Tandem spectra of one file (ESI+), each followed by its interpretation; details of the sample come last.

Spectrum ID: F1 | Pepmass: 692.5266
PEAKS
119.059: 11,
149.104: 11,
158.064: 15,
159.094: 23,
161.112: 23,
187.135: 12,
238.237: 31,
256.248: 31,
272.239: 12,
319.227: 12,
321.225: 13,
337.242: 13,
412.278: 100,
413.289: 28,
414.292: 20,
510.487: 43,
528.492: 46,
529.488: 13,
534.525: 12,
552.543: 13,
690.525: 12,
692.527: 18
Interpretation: Tentative composition C37H75NO8P+. This scan alone may not settle the call. Retention 8.3 min.

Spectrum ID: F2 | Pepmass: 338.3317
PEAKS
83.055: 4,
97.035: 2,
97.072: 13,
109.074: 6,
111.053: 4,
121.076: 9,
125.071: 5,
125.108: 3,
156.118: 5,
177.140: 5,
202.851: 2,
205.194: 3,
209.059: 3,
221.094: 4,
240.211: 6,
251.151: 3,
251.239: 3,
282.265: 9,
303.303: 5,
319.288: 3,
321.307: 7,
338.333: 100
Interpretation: Low-mass fragments fit 125.108 C7H13N2+, 125.071 C6H9N2O+, 121.076 C7H9N2+. Retention 8.2 min.

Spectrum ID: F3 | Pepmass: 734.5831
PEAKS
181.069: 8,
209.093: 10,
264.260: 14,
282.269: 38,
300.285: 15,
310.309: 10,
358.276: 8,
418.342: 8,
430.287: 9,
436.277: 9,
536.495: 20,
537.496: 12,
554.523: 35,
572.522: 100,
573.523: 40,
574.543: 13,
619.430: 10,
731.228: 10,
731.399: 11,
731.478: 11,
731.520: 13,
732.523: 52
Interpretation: Tentative composition C40H80NO10+. Retention 8.4 min.

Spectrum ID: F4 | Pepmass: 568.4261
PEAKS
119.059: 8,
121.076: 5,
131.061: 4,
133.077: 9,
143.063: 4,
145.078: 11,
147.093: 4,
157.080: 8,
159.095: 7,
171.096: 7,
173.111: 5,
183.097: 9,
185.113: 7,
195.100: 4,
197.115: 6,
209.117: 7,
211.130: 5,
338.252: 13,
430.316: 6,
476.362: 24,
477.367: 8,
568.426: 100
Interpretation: Low-mass fragments fit 121.076 C7H9N2+. Retention 8.2 min.

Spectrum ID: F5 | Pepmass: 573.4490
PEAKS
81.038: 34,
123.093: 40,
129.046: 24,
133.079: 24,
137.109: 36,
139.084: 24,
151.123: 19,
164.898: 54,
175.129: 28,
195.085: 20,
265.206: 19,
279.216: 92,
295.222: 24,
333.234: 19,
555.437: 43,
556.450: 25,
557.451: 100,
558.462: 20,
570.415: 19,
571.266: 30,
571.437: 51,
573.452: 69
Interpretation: Mass differences fit H2O to 555.437. Low-mass fragments fit 151.123 C9H15N2+. Retention 7.9 min.

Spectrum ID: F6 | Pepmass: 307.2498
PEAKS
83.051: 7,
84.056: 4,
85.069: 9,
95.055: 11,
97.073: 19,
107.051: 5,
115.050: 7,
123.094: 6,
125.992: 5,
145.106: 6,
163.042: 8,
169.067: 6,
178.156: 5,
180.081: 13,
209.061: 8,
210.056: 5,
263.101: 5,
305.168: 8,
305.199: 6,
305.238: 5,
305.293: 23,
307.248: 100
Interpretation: No confident match or formula. Retention 8.0 min.

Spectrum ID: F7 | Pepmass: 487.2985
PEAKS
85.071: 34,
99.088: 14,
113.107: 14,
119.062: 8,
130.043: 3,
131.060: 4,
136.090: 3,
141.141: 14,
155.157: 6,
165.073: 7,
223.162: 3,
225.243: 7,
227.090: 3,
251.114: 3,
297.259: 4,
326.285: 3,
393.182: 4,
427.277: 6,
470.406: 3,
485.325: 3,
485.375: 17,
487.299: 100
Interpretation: Mass differences fit C2H4O2 to 427.277. Low-mass fragments fit 131.060 C8H7N2+, 113.107 C6H13N2+. Retention 7.8 min.

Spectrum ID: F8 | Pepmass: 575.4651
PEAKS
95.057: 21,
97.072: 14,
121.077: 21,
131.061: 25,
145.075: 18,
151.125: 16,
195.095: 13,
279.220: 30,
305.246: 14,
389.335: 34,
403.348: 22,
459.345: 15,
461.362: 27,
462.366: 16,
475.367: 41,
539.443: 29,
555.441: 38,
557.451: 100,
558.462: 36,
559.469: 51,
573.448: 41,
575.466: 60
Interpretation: Mass differences fit H2O to 557.451, 2 H2O to 539.443. Tentative formulas, best first: C31H63N2O7+ 0.62. The first would be C31H62N2O7 as [M+H]+. If C31H63N2O7+: fragment formulas: 557.451 C31H61N2O6+, 539.443 C31H59N2O5+, 461.362 C29H49O4+, 459.345 C24H47N2O6+, 305.246 C20H33O2+, 145.075 C9H9N2+, 131.061 C8H7N2+, 121.077 C7H9N2+. Retention 8.1 min.

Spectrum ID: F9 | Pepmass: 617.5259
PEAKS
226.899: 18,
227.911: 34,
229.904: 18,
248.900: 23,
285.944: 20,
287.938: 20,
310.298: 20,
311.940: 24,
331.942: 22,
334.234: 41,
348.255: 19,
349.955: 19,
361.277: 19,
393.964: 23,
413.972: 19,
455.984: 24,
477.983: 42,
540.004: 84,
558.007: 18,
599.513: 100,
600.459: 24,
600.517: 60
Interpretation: Reads as inorganic or metal-containing ion. (p = 0.65). Retention 8.4 min.

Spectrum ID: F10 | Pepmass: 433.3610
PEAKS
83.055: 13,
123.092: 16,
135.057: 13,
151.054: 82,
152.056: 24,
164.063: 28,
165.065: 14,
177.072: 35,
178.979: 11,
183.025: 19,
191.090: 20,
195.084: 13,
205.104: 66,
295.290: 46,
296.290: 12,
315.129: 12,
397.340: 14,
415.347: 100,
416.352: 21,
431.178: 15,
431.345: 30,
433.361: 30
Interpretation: Mass differences fit H2O to 415.347. Low-mass fragments fit 123.092 C7H11N2+. Retention 8.3 min.

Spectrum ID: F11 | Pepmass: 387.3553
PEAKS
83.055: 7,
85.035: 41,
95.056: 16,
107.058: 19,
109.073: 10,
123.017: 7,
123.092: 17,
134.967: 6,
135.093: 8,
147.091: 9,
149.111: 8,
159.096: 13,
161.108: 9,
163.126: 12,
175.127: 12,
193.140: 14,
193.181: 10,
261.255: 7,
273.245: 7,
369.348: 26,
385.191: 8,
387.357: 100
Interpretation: Low-mass fragments fit 147.091 C9H11N2+, 123.092 C7H11N2+. Retention 8.1 min.

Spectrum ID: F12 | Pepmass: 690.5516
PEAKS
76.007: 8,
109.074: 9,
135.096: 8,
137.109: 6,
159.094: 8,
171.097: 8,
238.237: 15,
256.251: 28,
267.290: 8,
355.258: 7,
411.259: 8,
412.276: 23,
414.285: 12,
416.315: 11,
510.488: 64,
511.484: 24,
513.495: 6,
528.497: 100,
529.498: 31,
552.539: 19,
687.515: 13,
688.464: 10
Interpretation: A weak lead: HexCer 32:0;O3, C38H75NO9, [M+H]+. This scan alone may not settle the call. (p = 0.69). Retention 8.4 min.
Fragment ions: 411.259 = C19H39O9+ | 510.488 = C32H64NO3+ | 528.497 = C32H66NO4+

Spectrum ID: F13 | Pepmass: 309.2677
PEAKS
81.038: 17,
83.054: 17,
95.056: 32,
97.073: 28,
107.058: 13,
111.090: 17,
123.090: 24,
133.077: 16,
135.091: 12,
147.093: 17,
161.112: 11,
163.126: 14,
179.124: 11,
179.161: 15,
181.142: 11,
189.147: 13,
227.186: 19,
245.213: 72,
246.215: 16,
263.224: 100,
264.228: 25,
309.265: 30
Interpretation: Mass differences fit C2H6O to 263.224. Retention 8.2 min.

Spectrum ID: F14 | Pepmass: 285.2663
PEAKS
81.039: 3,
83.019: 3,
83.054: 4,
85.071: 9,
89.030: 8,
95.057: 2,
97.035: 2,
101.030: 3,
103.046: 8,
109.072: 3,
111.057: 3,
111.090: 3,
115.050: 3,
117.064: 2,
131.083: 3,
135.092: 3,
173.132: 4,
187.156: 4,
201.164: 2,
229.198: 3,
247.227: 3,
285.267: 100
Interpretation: No annotation. Retention 8.0 min.

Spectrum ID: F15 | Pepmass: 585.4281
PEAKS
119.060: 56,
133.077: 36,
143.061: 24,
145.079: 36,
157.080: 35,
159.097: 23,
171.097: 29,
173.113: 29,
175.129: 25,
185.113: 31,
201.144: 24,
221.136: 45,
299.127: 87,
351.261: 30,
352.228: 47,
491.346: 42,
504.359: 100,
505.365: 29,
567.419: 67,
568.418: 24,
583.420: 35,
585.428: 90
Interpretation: Low-mass fragments fit 143.061 C9H7N2+, 119.060 C7H7N2+. Retention 7.9 min.

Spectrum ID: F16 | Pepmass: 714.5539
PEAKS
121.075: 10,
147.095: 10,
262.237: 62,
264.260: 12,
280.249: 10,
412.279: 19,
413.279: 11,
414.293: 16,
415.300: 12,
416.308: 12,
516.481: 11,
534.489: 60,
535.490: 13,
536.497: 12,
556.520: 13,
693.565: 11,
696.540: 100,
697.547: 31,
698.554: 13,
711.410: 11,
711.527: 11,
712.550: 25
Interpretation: Likely formula C40H75NO9 ([M+H]+, ion C40H76NO9+). Likely class: Sphingolipids. (p = 0.77). Retention 8.4 min.
Fragment ions: 262.237 = C14H32NO3+ | 413.279 = C22H39NO6+• | 534.489 = C34H64NO3+ | 536.497 = C38H64O+• | 556.520 = C38H68O2+• | 696.540 = C40H74NO8+ loss of H2O | 697.547 = C40H75NO8+•

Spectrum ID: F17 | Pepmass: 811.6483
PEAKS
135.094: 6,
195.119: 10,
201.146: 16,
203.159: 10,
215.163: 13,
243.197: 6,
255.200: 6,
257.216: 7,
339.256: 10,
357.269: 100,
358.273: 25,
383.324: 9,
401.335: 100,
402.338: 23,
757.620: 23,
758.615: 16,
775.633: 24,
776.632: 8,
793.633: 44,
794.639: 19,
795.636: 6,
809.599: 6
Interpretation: Mass differences fit H2O to 793.633. Retention 8.2 min.

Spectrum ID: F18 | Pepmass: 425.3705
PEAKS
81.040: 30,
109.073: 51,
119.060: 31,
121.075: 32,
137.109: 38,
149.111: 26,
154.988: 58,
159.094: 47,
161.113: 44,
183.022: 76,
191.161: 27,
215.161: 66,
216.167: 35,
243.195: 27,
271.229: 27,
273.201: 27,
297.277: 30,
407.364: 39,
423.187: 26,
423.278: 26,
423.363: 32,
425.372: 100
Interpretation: Low-mass fragments fit 121.075 C7H9N2+, 119.060 C7H7N2+. Retention 8.1 min.

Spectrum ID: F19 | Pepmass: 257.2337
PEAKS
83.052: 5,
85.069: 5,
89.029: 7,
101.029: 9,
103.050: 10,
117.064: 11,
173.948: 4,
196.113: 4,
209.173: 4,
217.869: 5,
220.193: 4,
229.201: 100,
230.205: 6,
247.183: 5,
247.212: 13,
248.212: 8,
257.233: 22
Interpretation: Mass differences fit C2H4 to 229.201. Retention 8.0 min.

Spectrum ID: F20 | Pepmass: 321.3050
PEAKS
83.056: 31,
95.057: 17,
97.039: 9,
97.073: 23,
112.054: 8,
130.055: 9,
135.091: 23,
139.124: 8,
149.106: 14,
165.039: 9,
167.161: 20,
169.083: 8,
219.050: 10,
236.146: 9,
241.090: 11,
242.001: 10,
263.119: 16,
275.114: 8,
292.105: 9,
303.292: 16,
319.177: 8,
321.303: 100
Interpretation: Low-mass fragments fit 97.039 C4H5N2O+. Retention 8.3 min.

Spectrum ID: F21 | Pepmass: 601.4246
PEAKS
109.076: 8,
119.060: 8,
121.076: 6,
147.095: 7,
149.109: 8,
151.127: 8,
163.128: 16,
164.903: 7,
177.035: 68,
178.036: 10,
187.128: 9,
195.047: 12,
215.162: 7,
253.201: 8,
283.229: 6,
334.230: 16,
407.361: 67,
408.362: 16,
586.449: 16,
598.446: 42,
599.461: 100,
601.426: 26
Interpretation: Low-mass fragments fit 121.076 C7H9N2+, 119.060 C7H7N2+, 109.076 C6H9N2+. Retention 8.4 min.

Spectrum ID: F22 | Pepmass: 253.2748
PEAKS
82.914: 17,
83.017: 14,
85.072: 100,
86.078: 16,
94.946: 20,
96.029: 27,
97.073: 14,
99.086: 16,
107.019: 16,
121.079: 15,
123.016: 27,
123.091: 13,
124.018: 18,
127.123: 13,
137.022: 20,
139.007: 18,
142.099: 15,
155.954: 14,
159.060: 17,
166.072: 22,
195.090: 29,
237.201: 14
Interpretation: No confident match or formula. Retention 8.4 min.

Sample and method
Organism: Homo sapiens
MS platform: maXis
Material: feces on swab
Treatment: storage in 95% ethanol
Project: 20200205 FecalKit LCMS Evaluation
Repository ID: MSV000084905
